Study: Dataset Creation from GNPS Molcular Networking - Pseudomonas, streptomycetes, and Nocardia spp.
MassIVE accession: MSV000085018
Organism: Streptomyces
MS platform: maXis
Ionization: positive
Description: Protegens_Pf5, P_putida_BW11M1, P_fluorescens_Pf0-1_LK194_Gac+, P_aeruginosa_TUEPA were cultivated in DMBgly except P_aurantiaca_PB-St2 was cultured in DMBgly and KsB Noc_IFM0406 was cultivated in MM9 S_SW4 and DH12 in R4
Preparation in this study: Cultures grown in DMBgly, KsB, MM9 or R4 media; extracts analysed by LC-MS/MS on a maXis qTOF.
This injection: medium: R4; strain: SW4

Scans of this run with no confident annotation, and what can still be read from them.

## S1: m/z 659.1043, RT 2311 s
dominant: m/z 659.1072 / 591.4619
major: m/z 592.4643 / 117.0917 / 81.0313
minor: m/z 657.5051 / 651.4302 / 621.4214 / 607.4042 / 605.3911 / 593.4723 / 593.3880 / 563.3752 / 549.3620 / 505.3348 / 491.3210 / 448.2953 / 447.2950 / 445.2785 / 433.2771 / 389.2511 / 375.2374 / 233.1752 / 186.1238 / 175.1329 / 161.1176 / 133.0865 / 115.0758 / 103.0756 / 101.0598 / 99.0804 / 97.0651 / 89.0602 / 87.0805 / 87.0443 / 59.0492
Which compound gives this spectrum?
Low-mass fragments fit 161.1176 C8H17O3+, 133.0865 C6H13O3+, 117.0917 C6H13O2+, 115.0758 C6H11O2+, 103.0756 C5H11O2+, 101.0598 C5H9O2+, 99.0804 C6H11O+, 89.0602 C4H9O2+, 87.0805 C5H11O+, 87.0443 C4H7O2+, 59.0492 C3H7O+. No formula scored well. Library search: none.

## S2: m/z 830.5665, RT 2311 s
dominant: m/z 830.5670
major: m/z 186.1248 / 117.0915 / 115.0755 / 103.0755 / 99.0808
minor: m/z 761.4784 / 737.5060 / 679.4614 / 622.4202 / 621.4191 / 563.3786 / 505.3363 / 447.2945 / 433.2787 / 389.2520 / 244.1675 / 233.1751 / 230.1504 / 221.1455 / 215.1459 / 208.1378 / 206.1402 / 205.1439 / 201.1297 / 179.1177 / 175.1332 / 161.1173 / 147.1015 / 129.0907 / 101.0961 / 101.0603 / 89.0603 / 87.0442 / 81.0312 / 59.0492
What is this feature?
Low-mass fragments fit 161.1173 C8H17O3+, 147.1015 C7H15O3+, 117.0915 C6H13O2+, 115.0755 C6H11O2+, 103.0755 C5H11O2+, 101.0961 C6H13O+, 101.0603 C5H9O2+, 99.0808 C6H11O+, 89.0603 C4H9O2+, 87.0442 C4H7O2+, 59.0492 C3H7O+. Possible markers: 89.0603 (polyethylene glycol unit). No formula scored well. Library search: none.

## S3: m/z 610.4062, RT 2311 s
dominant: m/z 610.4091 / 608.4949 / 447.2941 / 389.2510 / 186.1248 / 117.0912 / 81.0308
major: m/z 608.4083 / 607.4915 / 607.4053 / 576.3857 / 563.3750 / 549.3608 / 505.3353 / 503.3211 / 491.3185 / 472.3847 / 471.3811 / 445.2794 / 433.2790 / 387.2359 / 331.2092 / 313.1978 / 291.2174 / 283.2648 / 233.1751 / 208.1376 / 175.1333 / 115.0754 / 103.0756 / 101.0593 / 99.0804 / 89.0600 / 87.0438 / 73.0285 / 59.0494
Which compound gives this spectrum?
Low-mass fragments fit 117.0912 C6H13O2+, 115.0754 C6H11O2+, 103.0756 C5H11O2+, 99.0804 C6H11O+, 89.0600 C4H9O2+, 87.0438 C4H7O2+, 73.0285 C3H5O2+, 59.0494 C3H7O+. Possible markers: 89.0600 (polyethylene glycol unit). No formula scored well. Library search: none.
